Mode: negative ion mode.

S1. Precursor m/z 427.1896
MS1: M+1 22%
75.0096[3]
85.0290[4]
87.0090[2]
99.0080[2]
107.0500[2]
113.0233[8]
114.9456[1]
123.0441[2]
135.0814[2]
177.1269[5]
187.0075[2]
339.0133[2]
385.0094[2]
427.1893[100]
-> Candidate ion formulas, none certain: C22H28N4O3P- (score 0.08, explains 78%). Retention 3.0 min. CE 15.

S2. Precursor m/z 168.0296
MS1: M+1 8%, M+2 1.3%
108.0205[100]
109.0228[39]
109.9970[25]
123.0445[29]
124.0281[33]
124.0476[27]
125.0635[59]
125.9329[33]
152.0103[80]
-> Ion C7H6NO4-, likely [M-H]- of C7H7NO4; structure open. Much of the strong signal is not assigned to this ion. Retention 2.0 min. CE 15.

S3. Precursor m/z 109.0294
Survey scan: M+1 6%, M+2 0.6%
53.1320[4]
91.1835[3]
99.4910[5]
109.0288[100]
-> Tentative composition C6H5O2-. Possibly formed in the source. Retention 2.1 min. CE 15.

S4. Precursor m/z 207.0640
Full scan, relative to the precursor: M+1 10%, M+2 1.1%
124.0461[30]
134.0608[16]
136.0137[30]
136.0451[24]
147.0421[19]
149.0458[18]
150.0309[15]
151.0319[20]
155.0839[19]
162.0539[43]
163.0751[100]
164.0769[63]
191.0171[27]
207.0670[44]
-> Losses from the precursor: CO2 to 163.0751, C2H4O2 to 147.0421. Retention 2.5 min. CE 15.

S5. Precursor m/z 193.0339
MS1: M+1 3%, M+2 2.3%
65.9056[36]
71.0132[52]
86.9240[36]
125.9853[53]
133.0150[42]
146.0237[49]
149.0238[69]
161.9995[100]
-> Ion formula C6H9O7-; adduct and structure open. This scan alone may not settle the call. Much of the strong signal is not assigned to this ion. Retention 2.7 min. CE 15.

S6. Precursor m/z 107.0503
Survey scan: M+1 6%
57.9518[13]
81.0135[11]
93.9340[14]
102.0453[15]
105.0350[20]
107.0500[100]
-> Ion formula C7H7O-; adduct and structure open. Retention 2.9 min. CE 15.

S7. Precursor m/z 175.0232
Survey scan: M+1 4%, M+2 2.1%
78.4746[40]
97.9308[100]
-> Tentative composition C6H7O6-. Another ion of the same compound would help confirm this. Much of the strong signal is not assigned to this ion. Retention 2.8 min. CE 15.

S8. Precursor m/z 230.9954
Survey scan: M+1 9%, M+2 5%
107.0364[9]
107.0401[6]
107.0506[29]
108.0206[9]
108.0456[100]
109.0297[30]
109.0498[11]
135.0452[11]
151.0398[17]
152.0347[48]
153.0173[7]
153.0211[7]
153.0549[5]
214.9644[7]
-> Ion C8H7O6S-, likely [M-H]- of C8H8O6S; structure open. Much of the strong signal is not assigned to this ion. Retention 2.1 min. CE 15.

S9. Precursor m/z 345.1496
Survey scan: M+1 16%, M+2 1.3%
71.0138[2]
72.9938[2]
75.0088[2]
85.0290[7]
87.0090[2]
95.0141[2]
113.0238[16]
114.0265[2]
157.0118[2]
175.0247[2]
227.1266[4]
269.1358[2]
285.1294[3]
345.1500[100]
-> Losses from the precursor: C2H4O2 to 285.1294. Retention 2.8 min. CE 15.

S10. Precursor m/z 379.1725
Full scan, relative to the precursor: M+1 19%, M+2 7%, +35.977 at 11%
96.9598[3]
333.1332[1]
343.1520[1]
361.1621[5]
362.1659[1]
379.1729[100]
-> Losses from the precursor: H2O to 361.1621, 2 H2O to 343.1520, C2H6O to 333.1332. Candidate ion formulas, none certain: C17H32O5PS- (score 0.15, explains 87%). Retention 2.6 min. CE 15.

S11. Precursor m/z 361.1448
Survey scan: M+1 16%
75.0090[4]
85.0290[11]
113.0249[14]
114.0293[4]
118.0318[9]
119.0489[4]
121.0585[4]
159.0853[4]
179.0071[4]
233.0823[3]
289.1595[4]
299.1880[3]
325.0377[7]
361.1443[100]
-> No annotation. Retention 2.2 min. CE 15.

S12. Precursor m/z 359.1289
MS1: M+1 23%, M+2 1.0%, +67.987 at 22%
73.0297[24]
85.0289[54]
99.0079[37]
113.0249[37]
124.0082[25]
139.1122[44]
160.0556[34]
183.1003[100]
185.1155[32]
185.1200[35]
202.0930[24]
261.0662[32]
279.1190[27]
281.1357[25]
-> No confident match or formula. Retention 3.1 min. CE 15.

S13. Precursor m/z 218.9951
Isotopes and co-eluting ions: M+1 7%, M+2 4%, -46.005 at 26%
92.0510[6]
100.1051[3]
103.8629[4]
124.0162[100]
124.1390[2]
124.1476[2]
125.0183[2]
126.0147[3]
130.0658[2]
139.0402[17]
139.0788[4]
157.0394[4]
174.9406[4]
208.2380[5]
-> Ion formula C7H7O6S-; adduct and structure open. This scan alone may not settle the call. (p = 0.98). Retention 2.4 min. CE 15.
Annotated peaks: 139.0402: C7H7O3-

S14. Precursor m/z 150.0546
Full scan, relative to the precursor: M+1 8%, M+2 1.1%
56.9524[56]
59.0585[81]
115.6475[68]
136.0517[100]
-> Ion formula C8H8NO2-; adduct and structure open. Possibly formed in the source. Much of the strong signal is not assigned to this ion. Retention 2.6 min. CE 15.

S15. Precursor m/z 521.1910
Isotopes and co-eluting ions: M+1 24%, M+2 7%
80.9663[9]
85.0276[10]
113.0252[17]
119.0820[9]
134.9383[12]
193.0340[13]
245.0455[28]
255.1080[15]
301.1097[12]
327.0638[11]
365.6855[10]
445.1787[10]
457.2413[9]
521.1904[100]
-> Unknown. Retention 2.7 min. CE 15.

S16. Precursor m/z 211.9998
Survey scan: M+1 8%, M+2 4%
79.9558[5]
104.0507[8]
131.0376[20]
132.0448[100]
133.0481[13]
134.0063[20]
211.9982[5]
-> Tentatively Indoxyl sulfate, O=S(=O)(O)Oc1c[nH]c2ccccc12 (C8H7NO4S, [M-H]-). (p = 0.55). Retention 2.6 min. CE 15.
Candidates for C8H7NO4S [M-H]-, with the chance of each: Indoxyl sulfate, O=S(=O)(O)Oc1c[nH]c2ccccc12, p=0.55; other, p=0.45
Annotated peaks: 134.0063: C7H4NS-; 132.0448: C8H6NO-; 104.0507: C7H6N-

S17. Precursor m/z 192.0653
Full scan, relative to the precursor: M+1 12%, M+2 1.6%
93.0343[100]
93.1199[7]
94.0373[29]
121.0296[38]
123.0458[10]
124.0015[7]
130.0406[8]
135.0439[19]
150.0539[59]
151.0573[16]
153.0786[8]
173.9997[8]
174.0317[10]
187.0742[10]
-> Tentative composition C10H10NO3-. (p = 0.63). Retention 3.0 min. CE 15.
Candidates for C10H11NO3 [M-H]-, with the chance of each: N-[(E)-2-(2,5-dihydroxyphenyl)ethenyl]acetamide, CC(=O)NC=Cc1cc(O)ccc1O, p=0.17; 2-hydroxy-N-(2-hydroxyprop-2-enyl)benzamide, C=C(O)CNC(=O)c1ccccc1O, p=0.07; other, p=0.76
Annotated peaks: 135.0439: C8H7O2-; 123.0458: C7H7O2-; 121.0296: C7H5O2-; 93.0343: C6H5O-

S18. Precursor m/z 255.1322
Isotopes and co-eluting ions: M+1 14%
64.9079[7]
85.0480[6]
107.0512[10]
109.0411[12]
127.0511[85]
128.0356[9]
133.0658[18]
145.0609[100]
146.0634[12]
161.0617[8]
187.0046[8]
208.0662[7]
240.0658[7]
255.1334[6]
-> Tentative composition C12H19N2O4-. (p = 0.83). Retention 3.1 min. CE 15.
Candidates for C12H20N2O4 [M-H]-, with the chance of each: 5-amino-2-(hept-3-enoylamino)-5-oxopentanoic acid, CCCC=CCC(=O)NC(CCC(N)=O)C(=O)O (in silico), p=0.06; N(2)-[(2E)-3-methylhex-2-enoyl]-glutamine, CCCC(C)=CC(=O)NC(CCC(N)=O)C(=O)O, p=0.06; other, p=0.88
Annotated peaks: 255.1334: C12H19N2O4- (precursor); 161.0617: C10H9O2-; 145.0609: C5H9N2O3-; 133.0658: C9H9O-; 128.0356: C5H6NO3-; 127.0511: C5H7N2O2-; 109.0411: C5H5N2O-; 107.0512: C7H7O-

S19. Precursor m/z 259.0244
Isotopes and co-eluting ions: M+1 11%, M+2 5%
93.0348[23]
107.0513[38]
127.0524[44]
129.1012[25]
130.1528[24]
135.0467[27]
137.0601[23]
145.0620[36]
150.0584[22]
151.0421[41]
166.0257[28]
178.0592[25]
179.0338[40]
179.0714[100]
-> Unassigned. Retention 2.6 min. CE 15.

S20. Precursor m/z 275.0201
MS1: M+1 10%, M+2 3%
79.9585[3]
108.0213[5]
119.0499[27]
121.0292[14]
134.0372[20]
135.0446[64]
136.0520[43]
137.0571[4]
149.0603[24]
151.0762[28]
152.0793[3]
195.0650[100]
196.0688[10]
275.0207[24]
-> Likely Dihydro-ferulic acid sulfate, COc1cc(CCC(=O)O)ccc1OS(=O)(=O)O or a close isomer (C10H12O7S, [M-H]-). Class: Phenylpropanoic acids. (p = 0.71). Retention 2.3 min. CE 15.
Candidates for C10H12O7S [M-H]-, with the chance of each: Dihydro-ferulic acid sulfate, COc1cc(CCC(=O)O)ccc1OS(=O)(=O)O, p=0.24; COc1ccc(CCC(=O)O)cc1OS(=O)(=O)O, p=0.09; other, p=0.67
Annotated peaks: 275.0207: C10H11O7S- (precursor); 195.0650: C10H11O4-; 151.0762: C9H11O2-; 149.0603: C9H9O2-; 135.0446: C8H7O2-; 121.0292: C7H5O2-; 119.0499: C8H7O-

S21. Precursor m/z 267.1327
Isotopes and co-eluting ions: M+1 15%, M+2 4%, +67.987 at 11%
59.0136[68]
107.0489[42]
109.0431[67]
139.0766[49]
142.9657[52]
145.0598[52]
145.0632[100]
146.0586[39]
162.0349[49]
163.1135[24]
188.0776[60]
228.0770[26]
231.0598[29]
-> Tentative composition C13H19N2O4-. This scan alone may not settle the call. Much of the strong signal is not assigned to this ion. Retention 3.4 min. CE 15.

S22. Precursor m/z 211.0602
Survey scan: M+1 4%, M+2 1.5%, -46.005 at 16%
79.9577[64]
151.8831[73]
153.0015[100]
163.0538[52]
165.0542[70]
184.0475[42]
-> Tentative composition C10H11O5-. This scan alone may not settle the call. Much of the strong signal is not assigned to this ion. Retention 3.4 min. CE 15.

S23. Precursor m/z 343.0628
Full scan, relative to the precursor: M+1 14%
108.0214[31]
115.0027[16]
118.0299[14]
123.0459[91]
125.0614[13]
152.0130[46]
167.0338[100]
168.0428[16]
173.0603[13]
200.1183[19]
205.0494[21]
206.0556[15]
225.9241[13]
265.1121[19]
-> Candidate ion formulas, none certain: C12H16N4O4PS- (score 0.11, explains 80%). Retention 2.1 min. CE 15.

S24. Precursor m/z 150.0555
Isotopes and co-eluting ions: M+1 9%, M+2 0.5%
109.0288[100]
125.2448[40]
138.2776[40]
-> Ion C8H8NO2-, likely [M-H]- of C8H9NO2; structure open. This scan alone may not settle the call. (p = 0.80). Retention 3.0 min. CE 15.
Annotated peaks: 109.0288: C6H5O2-

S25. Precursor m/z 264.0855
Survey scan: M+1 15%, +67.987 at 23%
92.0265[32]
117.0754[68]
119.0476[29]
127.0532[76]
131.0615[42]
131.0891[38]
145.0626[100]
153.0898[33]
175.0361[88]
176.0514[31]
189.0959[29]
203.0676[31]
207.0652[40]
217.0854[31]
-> Tentative composition C13H14NO5-. This scan alone may not settle the call. Much of the strong signal is not assigned to this ion. Retention 3.4 min. CE 15.

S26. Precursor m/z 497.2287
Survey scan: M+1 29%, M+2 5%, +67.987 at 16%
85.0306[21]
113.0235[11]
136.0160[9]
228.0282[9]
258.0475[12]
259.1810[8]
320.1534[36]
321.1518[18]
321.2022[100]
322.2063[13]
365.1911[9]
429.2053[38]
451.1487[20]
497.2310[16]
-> Tentative composition C27H33N2O7-. (p = 0.57). Retention 3.3 min. CE 15.
Annotated peaks: 497.2310: C27H33N2O7- (precursor); 429.2053: C23H29N2O6-; 321.1518: C21H21O3-; 259.1810: C16H23N2O-; 113.0235: C5H5O3-; 85.0306: C4H5O2-

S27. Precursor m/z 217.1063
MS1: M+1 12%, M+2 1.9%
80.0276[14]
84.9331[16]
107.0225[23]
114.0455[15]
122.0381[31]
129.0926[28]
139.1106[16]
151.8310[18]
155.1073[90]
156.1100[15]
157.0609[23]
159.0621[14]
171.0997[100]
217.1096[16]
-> Ion formula C10H17O5-; adduct and structure open. This scan alone may not settle the call. Retention 3.3 min. CE 15.

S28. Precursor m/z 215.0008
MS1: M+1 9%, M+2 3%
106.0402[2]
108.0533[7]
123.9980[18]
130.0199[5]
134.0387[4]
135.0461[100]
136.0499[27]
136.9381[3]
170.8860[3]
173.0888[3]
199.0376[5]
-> Ion C8H7O5S-, likely [M-H]- of C8H8O5S; structure open. This scan alone may not settle the call. (p = 0.93). Retention 3.5 min. CE 15.
Candidates for C8H8O5S [M-H]-, with the chance of each: (5-ethenyl-2-hydroxyphenyl)oxidanesulfonic acid, C=Cc1ccc(O)c(OS(=O)(=O)O)c1, p=0.19; (4-ethenyl-2-hydroxyphenyl) hydrogen sulfate, C=Cc1ccc(OS(=O)(=O)O)c(O)c1 (in silico), p=0.04; other, p=0.77
Annotated peaks: 135.0461: C8H7O2-

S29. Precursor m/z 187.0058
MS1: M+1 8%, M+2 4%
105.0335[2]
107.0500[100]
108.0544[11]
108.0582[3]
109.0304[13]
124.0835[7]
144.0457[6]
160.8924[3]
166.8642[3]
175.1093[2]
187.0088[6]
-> Likely p-Cresol sulfate, Cc1ccc(OS(=O)(=O)O)cc1 (C7H8O4S, [M-H]-). (p = 0.83). Retention 3.2 min. CE 15.
Candidates for C7H8O4S [M-H]-, with the chance of each: p-Cresol sulfate, Cc1ccc(OS(=O)(=O)O)cc1, p=0.83; other, p=0.17
Annotated peaks: 187.0088: C7H7O4S- (precursor); 109.0304: C6H5O2-; 107.0500: C7H7O-

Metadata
Instrument: Waters SYNAPT G2-S
